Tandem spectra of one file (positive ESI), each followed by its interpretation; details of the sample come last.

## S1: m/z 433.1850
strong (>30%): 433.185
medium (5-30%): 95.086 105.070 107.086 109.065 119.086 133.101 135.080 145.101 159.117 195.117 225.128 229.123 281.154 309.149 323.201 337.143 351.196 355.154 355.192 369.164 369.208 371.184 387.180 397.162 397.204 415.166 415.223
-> Ion C23H29O8+, likely [M+H]+ of C23H28O8; structure open. This scan alone may not settle the call. Confidence 0.79. Observed at 431 s.
Assigned peaks: 433.185: C23H29O8+ precursor; 387.180: C22H27O6+ loss of CH2O2; 355.154: C21H23O5+ loss of C2H6O3; 337.143: C21H21O4+ loss of C2H8O4; 309.149: C20H21O3+; 281.154: C19H21O2+; 229.123: C15H17O2+; 225.128: C16H17O+; 195.117: C15H15+; 159.117: C12H15+; 145.101: C11H13+; 135.080: C9H11O+; 133.101: C10H13+; 119.086: C9H11+; 109.065: C7H9O+; 107.086: C8H11+; 105.070: C8H9+; 95.086: C7H11+

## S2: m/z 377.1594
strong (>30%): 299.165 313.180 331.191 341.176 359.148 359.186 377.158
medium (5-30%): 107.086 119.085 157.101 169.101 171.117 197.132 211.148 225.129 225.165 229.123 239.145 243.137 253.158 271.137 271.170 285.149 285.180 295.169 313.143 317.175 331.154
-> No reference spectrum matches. Formula: undetermined. Mass differences fit H2O to 359.148, CH2O2 to 331.154, CH2O2 + H2O to 313.143. Fragments with one fitting formula: 171.117 C13H15+, 169.101 C13H13+, 157.101 C12H13+, 119.085 C9H11+, 107.086 C8H11+. Observed at 435 s.

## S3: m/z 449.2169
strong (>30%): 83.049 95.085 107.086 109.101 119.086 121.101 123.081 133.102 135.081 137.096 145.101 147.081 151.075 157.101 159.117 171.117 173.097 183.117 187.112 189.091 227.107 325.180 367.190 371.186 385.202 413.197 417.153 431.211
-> Ion C24H33O8+, likely [M+H]+ of C24H32O8; structure open. Confidence 0.85. Observed at 443 s.
Assigned peaks: 413.197: C24H29O6+ loss of 2 H2O; 385.202: C23H29O5+ loss of CH2O2 + H2O; 371.186: C22H27O5+ loss of C2H6O3; 367.190: C23H27O4+ loss of CH6O4; 325.180: C21H25O3+; 227.107: C15H15O2+; 189.091: C12H13O2+; 187.112: C13H15O+; 183.117: C14H15+; 173.097: C12H13O+; 171.117: C13H15+; 159.117: C12H15+; 157.101: C12H13+; 151.075: C9H11O2+; 147.081: C10H11O+; 145.101: C11H13+; 137.096: C9H13O+; 135.081: C9H11O+; 133.102: C10H13+; 123.081: C8H11O+; 121.101: C9H13+; 119.086: C9H11+; 109.101: C8H13+; 107.086: C8H11+; 95.085: C7H11+; 83.049: C5H7O+

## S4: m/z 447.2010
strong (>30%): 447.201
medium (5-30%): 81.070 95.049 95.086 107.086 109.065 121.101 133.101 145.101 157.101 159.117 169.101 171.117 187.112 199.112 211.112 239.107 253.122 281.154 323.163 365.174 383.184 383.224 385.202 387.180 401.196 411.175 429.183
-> Best ion formula, uncertain: C24H31O8+. Confidence 0.83. Observed at 445 s.
Assigned peaks: 447.201: C24H31O8+ precursor; 401.196: C23H29O6+ loss of CH2O2; 387.180: C22H27O6+ loss of C2H4O2; 385.202: C23H29O5+ loss of CH2O3; 281.154: C19H21O2+; 253.122: C17H17O2+; 239.107: C16H15O2+; 211.112: C15H15O+; 199.112: C14H15O+; 187.112: C13H15O+; 171.117: C13H15+; 169.101: C13H13+; 159.117: C12H15+; 157.101: C12H13+; 145.101: C11H13+; 133.101: C10H13+; 121.101: C9H13+; 109.065: C7H9O+; 107.086: C8H11+; 95.086: C7H11+; 95.049: C6H7O+; 81.070: C6H9+

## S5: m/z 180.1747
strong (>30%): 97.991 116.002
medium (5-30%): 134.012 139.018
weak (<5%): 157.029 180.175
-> The ion is C12H22N+. This scan alone may not settle the call. Some main peaks are unassigned, so the spectrum may be mixed. Observed at 447 s.

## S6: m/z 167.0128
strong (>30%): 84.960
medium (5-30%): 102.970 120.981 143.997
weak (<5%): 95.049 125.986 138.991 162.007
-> Likely inorganic or metal-containing ion. Confidence 0.80. Observed at 448 s.

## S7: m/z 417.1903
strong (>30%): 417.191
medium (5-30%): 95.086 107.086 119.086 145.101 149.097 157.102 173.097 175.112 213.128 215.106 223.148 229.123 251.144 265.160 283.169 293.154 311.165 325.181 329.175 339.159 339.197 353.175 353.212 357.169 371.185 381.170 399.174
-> Best ion formula, uncertain: C23H29O7+. Confidence 0.90. Observed at 453 s.
Assigned peaks: 417.191: C23H29O7+ precursor; 381.170: C23H25O5+ loss of 2 H2O; 371.185: C22H27O5+ loss of CH2O2; 357.169: C21H25O5+ loss of C2H4O2; 353.175: C22H25O4+ loss of CH2O2 + H2O; 339.197: C22H27O3+ loss of CH2O4; 339.159: C21H23O4+ loss of C2H6O3; 329.175: C20H25O4+ loss of C3H4O3; 325.181: C21H25O3+ loss of C2H4O4; 311.165: C20H23O3+; 293.154: C20H21O2+; 283.169: C19H23O2+; 265.160: C19H21O+; 251.144: C18H19O+; 229.123: C15H17O2+; 223.148: C17H19+; 215.106: C14H15O2+; 213.128: C15H17O+; 175.112: C12H15O+; 173.097: C12H13O+; 157.102: C12H13+; 149.097: C10H13O+; 145.101: C11H13+; 119.086: C9H11+; 107.086: C8H11+; 95.086: C7H11+

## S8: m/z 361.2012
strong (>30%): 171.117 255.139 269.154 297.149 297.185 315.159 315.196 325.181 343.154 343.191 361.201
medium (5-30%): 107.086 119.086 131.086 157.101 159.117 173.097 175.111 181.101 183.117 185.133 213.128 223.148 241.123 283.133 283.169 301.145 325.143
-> The ion is C21H29O5+. Confidence 1.00. Observed at 454 s.
Assigned peaks: 361.201: C21H29O5+ precursor; 343.191: C21H27O4+ loss of H2O; 325.181: C21H25O3+ loss of 2 H2O; 315.196: C20H27O3+ loss of CH2O2; 315.159: C19H23O4+ loss of C2H6O; 301.145: C18H21O4+ loss of C3H8O; 297.185: C20H25O2+ loss of CH2O2 + H2O; 297.149: C19H21O3+ loss of C2H8O2; 283.169: C19H23O2+ loss of C2H6O3; 283.133: C18H19O3+ loss of C3H10O2; 269.154: C18H21O2+ loss of C3H8O3; 255.139: C17H19O2+; 241.123: C16H17O2+; 223.148: C17H19+; 213.128: C15H17O+; 185.133: C14H17+; 183.117: C14H15+; 181.101: C14H13+; 175.111: C12H15O+; 173.097: C12H13O+; 171.117: C13H15+; 159.117: C12H15+; 157.101: C12H13+; 131.086: C10H11+; 119.086: C9H11+; 107.086: C8H11+

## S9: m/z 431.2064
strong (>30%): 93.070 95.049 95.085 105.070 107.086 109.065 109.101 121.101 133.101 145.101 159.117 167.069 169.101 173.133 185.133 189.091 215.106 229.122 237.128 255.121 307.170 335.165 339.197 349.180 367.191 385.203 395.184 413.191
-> Ion C24H31O7+, likely [M+H]+ of C24H30O7; structure open. Confidence 0.83. Observed at 458 s.
Possible structures for C24H30O7 [M+H]+ (probability): Terretonin C, C=C1CC2(O)C3(C)CCC(=O)C(C)(C)C3=C(O)C(=O)C2(C)C2C(=O)OC(C)C(=O)C12C 0.09; CC1OC2OC(=O)C3(C)CC4=C(CO)C5=C(CCC4(C)C(C1=O)C23)C(C)(C)OC(=O)C5 0.06; other 0.85
Assigned peaks: 367.191: C23H27O4+ loss of CH2O2 + H2O; 349.180: C23H25O3+ loss of CH6O4; 339.197: C22H27O3+ loss of C2H4O4; 335.165: C22H23O3+ loss of C2H8O4; 307.170: C21H23O2+; 237.128: C17H17O+; 229.122: C15H17O2+; 189.091: C12H13O2+; 185.133: C14H17+; 173.133: C13H17+; 169.101: C13H13+; 159.117: C12H15+; 145.101: C11H13+; 133.101: C10H13+; 121.101: C9H13+; 109.101: C8H13+; 109.065: C7H9O+; 107.086: C8H11+; 105.070: C8H9+; 95.085: C7H11+; 95.049: C6H7O+; 93.070: C7H9+

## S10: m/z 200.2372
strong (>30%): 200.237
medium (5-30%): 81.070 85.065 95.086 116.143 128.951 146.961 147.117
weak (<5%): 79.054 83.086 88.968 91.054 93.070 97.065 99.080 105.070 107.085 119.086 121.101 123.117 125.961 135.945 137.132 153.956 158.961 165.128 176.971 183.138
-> Best ion formula, uncertain: C13H30N+. Observed at 460 s.

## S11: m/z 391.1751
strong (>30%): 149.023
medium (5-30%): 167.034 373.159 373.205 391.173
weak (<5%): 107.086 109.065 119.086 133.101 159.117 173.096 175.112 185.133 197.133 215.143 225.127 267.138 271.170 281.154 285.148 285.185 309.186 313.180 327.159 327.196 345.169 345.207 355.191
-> Ion C21H27O7+, likely [M+H]+ of C21H26O7; structure open. Confidence 0.81. Observed at 464 s.
Assigned peaks: 391.173: C21H27O7+ precursor; 167.034: C8H7O4+; 149.023: C8H5O3+

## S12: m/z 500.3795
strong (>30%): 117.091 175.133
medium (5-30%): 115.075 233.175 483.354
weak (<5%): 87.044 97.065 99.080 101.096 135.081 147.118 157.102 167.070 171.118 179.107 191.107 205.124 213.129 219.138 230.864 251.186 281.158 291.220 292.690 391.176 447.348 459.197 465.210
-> [M+NH4]+ of C24H50O9, probably PPG (8), CC(O)COC(C)COC(C)COC(C)COC(C)COC(C)COC(C)COC(C)CO. Likely class: Organooxygen compounds. Confidence 0.75. Observed at 464 s.
Possible structures for C24H50O9 [M+NH4]+ (probability): PPG (8), CC(O)COC(C)COC(C)COC(C)COC(C)COC(C)COC(C)COC(C)CO 0.75; OCCCOCCCOCCCOCCCOCCCOCCCOCCCOCCCO 0.05; CC(O)COC(C)COC(C)COC(C)COCC(C)OCC(C)OCC(C)OCC(C)O 0.04; other 0.16
Assigned peaks: 483.354: C24H51O9+ loss of NH3; 233.175: C12H25O4+; 175.133: C9H19O3+; 117.091: C6H13O2+; 115.075: C6H11O2+; 99.080: C6H11O+; 87.044: C4H7O2+

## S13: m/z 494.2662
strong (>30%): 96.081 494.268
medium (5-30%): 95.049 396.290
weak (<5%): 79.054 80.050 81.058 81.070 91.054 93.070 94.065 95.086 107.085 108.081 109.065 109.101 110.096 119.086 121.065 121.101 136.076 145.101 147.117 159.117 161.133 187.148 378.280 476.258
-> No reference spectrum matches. Formula candidates: C26H41NO6P+ (score 0.84, explains 95%). If right, neutral C26H40NO6P, [M+H]+. Assuming C26H41NO6P+: fragments: 396.290 C26H38NO2+, 96.081 C6H10N+, 95.049 C6H7O+. Mass differences fit H3PO4 to 396.290. Observed at 465 s.

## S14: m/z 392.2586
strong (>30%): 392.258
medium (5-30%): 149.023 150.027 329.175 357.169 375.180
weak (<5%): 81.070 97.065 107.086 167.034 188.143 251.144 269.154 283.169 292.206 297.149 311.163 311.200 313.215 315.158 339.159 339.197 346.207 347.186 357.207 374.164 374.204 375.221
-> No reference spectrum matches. Formula: undetermined. Fragments with one fitting formula: 107.086 C8H11+, 97.065 C6H9O+, 81.070 C6H9+. Observed at 469 s.

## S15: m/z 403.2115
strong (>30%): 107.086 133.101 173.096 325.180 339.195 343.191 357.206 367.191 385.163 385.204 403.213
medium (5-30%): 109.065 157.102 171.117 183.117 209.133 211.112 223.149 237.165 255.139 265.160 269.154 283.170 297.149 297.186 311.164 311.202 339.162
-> The ion is C23H31O6+. Confidence 0.99. Observed at 473 s.
Assigned peaks: 403.213: C23H31O6+ precursor; 367.191: C23H27O4+ loss of 2 H2O; 357.206: C22H29O4+ loss of CH2O2; 343.191: C21H27O4+ loss of C2H4O2; 339.195: C22H27O3+ loss of CH2O2 + H2O; 325.180: C21H25O3+ loss of C2H6O3; 311.202: C21H27O2+ loss of C2H4O4; 311.164: C20H23O3+ loss of C3H8O3; 297.186: C20H25O2+; 297.149: C19H21O3+; 283.170: C19H23O2+; 269.154: C18H21O2+; 255.139: C17H19O2+; 237.165: C18H21+; 223.149: C17H19+; 211.112: C15H15O+; 209.133: C16H17+; 183.117: C14H15+; 173.096: C12H13O+; 171.117: C13H15+; 157.102: C12H13+; 133.101: C10H13+; 109.065: C7H9O+; 107.086: C8H11+

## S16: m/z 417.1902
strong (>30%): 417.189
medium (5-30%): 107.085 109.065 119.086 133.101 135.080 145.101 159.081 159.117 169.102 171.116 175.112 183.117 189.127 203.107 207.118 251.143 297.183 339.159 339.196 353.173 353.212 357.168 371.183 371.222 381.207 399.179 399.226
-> Best ion formula, uncertain: C23H29O7+. Confidence 0.57. Observed at 474 s.
Assigned peaks: 417.189: C23H29O7+ precursor; 339.196: C22H27O3+ loss of CH2O4; 339.159: C21H23O4+ loss of C2H6O3; 251.143: C18H19O+; 207.118: C16H15+; 203.107: C13H15O2+; 189.127: C13H17O+; 183.117: C14H15+; 175.112: C12H15O+; 171.116: C13H15+; 169.102: C13H13+; 159.117: C12H15+; 159.081: C11H11O+; 145.101: C11H13+; 135.080: C9H11O+; 133.101: C10H13+; 119.086: C9H11+; 109.065: C7H9O+; 107.085: C8H11+

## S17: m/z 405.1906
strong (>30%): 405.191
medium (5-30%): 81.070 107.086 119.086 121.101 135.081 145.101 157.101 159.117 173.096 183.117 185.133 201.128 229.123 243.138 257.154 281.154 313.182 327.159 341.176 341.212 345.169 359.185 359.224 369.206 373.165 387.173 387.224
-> Best ion formula, uncertain: C22H29O7+. Confidence 0.85. Observed at 477 s.
Assigned peaks: 405.191: C22H29O7+ precursor; 373.165: C21H25O6+ loss of CH4O; 359.185: C21H27O5+ loss of CH2O2; 345.169: C20H25O5+ loss of C2H4O2; 341.176: C21H25O4+ loss of CH2O2 + H2O; 327.159: C20H23O4+ loss of C2H6O3; 281.154: C19H21O2+; 257.154: C17H21O2+; 243.138: C16H19O2+; 229.123: C15H17O2+; 201.128: C14H17O+; 185.133: C14H17+; 183.117: C14H15+; 173.096: C12H13O+; 159.117: C12H15+; 157.101: C12H13+; 145.101: C11H13+; 135.081: C9H11O+; 121.101: C9H13+; 119.086: C9H11+; 107.086: C8H11+; 81.070: C6H9+

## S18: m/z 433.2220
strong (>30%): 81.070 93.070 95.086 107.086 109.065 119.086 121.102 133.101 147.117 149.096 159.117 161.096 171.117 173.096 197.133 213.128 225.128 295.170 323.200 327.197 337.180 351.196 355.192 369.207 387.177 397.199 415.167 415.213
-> Ion C24H33O7+, likely [M+H]+ of C24H32O7; structure open. Confidence 0.83. Observed at 477 s.
Assigned peaks: 369.207: C23H29O4+ loss of CH2O2 + H2O; 355.192: C22H27O4+ loss of C2H6O3; 351.196: C23H27O3+ loss of CH6O4; 337.180: C22H25O3+ loss of C2H8O4; 323.200: C22H27O2+; 295.170: C20H23O2+; 225.128: C16H17O+; 213.128: C15H17O+; 197.133: C15H17+; 173.096: C12H13O+; 171.117: C13H15+; 161.096: C11H13O+; 159.117: C12H15+; 149.096: C10H13O+; 147.117: C11H15+; 133.101: C10H13+; 121.102: C9H13+; 119.086: C9H11+; 109.065: C7H9O+; 107.086: C8H11+; 95.086: C7H11+; 93.070: C7H9+; 81.070: C6H9+

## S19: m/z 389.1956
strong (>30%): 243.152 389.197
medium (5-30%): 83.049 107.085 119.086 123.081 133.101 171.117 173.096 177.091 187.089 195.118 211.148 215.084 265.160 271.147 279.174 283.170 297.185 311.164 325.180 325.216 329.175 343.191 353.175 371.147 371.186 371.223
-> Ion C22H29O6+, likely [M+H]+ of C22H28O6; structure open. Observed at 479 s.

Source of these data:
Source given for the study: environmental samples
Acquired on: Q Exactive
Preparation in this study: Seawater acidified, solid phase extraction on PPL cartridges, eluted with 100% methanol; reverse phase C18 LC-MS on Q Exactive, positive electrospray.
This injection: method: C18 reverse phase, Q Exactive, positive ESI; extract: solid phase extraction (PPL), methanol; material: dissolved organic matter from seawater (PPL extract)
Title: Lab ETNP 2017 and 2018
